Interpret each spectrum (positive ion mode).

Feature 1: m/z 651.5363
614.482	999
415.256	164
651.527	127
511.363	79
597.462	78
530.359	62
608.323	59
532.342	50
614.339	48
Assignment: Best ion formula, uncertain: C38H71N2O6+. This ion alone may not settle the call. Much of the strong signal is not assigned to this ion. Eluted at 2.0 min.

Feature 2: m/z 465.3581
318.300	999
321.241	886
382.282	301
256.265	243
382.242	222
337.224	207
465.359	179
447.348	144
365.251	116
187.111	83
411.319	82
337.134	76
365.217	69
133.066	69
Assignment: Losses from the precursor: H2O to 447.348. No confident formula. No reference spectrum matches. Eluted at 1.1 min.

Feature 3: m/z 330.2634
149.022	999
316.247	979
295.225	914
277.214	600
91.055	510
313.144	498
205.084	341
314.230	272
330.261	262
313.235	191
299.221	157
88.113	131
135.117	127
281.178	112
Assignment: Losses from the precursor: NH3 to 313.235, CH5N to 299.221, H2O + NH3 to 295.225. By mass alone: 91.055 C7H7+. Possible markers: 91.055 (benzyl or tropylium). No confident formula. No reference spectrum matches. Eluted at 0.5 min.

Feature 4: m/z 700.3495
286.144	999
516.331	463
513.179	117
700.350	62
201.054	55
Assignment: No confident formula. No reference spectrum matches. Eluted at 0.6 min.

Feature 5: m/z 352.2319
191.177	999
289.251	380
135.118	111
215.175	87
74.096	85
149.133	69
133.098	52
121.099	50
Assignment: By mass alone: 149.133 C11H17+, 135.118 C10H15+, 74.096 C4H12N+. No confident formula. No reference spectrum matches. Eluted at 2.1 min.

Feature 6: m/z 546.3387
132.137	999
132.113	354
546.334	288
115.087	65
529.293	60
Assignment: By mass alone: 132.137 C7H18NO+, 132.113 C5H14N3O+, 115.087 C5H11N2O+. No confident formula. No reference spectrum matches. Eluted at 0.6 min.

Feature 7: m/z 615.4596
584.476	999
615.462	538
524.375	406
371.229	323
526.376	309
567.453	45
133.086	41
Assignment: Best ion formula, uncertain: C36H64NaO6+. This ion alone may not settle the call. Much of the strong signal is not assigned to this ion. Eluted at 2.3 min.

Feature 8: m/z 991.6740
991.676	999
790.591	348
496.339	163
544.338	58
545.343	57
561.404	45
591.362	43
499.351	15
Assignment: Tentatively the lipid LPC 16:0 (C24H50NO7P, [2M+H]+). This ion alone may not settle the call. Confidence 0.68. Eluted at 1.7 min.
Peak assignments: m/z 790.591 C43H85NO9P+; m/z 991.676 C48H101N2O14P2+ precursor

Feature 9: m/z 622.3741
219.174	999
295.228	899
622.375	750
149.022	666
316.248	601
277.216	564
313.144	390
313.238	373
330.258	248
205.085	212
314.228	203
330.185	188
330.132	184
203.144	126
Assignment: No confident formula. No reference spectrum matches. Eluted at 0.5 min.

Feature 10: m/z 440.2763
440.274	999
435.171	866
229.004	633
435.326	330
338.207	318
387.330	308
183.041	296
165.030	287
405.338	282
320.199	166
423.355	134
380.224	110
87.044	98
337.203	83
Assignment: By mass alone: 87.044 C4H7O2+. No confident formula. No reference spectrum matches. Eluted at 1.9 min.

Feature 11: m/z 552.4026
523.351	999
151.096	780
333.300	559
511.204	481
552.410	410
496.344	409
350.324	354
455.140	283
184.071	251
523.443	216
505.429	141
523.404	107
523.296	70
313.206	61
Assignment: Best ion formula, uncertain: C28H59NO7P+. Eluted at 2.2 min.

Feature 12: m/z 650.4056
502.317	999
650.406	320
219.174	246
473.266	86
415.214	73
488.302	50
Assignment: Candidate ion formulas, none certain: C39H56NO7+ (score 0.25, explains 92%). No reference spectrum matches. Eluted at 0.6 min.

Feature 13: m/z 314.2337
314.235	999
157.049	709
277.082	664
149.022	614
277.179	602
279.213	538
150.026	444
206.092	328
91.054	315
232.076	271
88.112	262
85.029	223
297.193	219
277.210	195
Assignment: By mass alone: 91.054 C7H7+, 88.112 C5H14N+, 85.029 C4H5O2+. Possible markers: 91.054 (benzyl or tropylium). No confident formula. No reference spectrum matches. Eluted at 0.5 min.

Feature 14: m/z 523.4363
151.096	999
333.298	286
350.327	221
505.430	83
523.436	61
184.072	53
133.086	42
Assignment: Candidate ion formulas, none certain: C32H59O5+ (score 0.53, explains 50%). The first would be C32H58O5 as [M+H]+. If C32H59O5+: peaks explained: 333.298 C19H41O4+, 151.096 C6H15O4+. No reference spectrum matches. Eluted at 2.2 min.

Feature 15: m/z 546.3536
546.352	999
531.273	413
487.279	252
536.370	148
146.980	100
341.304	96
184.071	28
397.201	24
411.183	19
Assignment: The ion is C26H54NNaO7P+. Eluted at 2.1 min.

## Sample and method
Method: QTOF positive mode
Run type: pooled QC
Study: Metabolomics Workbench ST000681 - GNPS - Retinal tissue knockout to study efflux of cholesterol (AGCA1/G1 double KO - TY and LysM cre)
